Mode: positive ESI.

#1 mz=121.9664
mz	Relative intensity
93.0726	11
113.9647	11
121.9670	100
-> Likely inorganic or metal-containing ion. This scan alone may not settle the call. (p = 0.62). Retention 3.9 min.

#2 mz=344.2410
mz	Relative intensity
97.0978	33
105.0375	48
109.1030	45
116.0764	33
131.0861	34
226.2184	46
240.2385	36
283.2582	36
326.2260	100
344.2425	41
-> Ion formula probably C18H34NO5+. This scan alone may not settle the call. Much of the strong signal is not assigned to this ion. Retention 4.5 min.

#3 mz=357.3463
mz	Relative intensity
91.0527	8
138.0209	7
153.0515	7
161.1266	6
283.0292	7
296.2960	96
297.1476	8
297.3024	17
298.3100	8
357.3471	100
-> Ion formula probably C21H45N2O2+. (p = 0.54). Retention 6.0 min.
Assigned peaks: 296.2960 = C19H38NO+ loss of C2H7NO | 298.3100 = C19H40NO+ loss of C2H5NO | 357.3471 = precursor
Chance of each structure for C21H44N2O2 [M+H]+: 3-(hexadecanoylamino)-N,N-dimethylpropan-1-amine oxide, CCCCCCCCCCCCCCCC(=O)NCCC[N+](C)(C)[O-] (0.19) | N-[3-(2-hydroxyethylamino)propyl]hexadecanamide, CCCCCCCCCCCCCCCC(=O)NCCCNCCO (0.10) | N-[2-(2-hydroxyethylamino)ethyl]heptadecanamide, CCCCCCCCCCCCCCCCC(=O)NCCNCCO (0.08) | 6-(2-hydroxyethylamino)-N-tridecylhexanamide, CCCCCCCCCCCCCNC(=O)CCCCCNCCO (0.04) | none of these (0.59)

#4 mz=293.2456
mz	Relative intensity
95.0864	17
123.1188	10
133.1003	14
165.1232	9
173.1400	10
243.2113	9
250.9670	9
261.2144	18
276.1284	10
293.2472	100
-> Composition C17H34NaO2+; not identified further. This ion alone may not settle the call. Retention 7.9 min.

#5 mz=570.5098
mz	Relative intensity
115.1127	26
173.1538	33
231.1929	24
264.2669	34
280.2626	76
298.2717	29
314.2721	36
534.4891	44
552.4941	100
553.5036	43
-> Tentatively the lipid Cer 34:1;O4 (C34H67NO5, [M+H]+). (p = 0.50). Retention 8.7 min.
Assigned peaks: 115.1127 = C7H15O+ | 173.1538 = C10H21O2+ | 264.2669 = C18H34N+ | 280.2626 = C18H34NO+ | 298.2717 = C18H36NO2+ | 534.4891 = C34H64NO3+ loss of 2 H2O | 552.4941 = C34H66NO4+ loss of H2O

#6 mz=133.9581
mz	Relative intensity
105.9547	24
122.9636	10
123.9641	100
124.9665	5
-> Likely inorganic or metal-containing ion. This scan alone may not settle the call. (p = 0.75). Retention 9.1 min.

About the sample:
Organism or sample type: Homo sapiens
Mass spectrometer: maXis
Preparation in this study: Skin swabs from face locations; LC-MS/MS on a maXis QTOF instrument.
Run details: material: facial skin swab; treatment: Colgate facial cleanser; time: day 14, 88 hours after use
Data set: Colgate facial cleanser longitudinal study Skin samples
